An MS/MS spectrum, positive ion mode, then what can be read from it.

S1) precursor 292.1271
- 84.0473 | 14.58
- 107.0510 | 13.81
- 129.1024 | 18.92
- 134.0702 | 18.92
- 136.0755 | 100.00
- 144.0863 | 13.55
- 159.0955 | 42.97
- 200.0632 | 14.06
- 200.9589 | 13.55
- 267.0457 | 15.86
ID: Low-mass fragments fit 129.1024 C6H13N2O+. Formula: undetermined. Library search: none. Retention time: 1.4 min.

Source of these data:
Mass spectrometer: maXis
Method: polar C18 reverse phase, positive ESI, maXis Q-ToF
Extract: methanol
Medium: fecal culture medium with bile salts
Run type: medium control
Strain: Bacteroides sp. D2
Time: 72 h anaerobic incubation
Study: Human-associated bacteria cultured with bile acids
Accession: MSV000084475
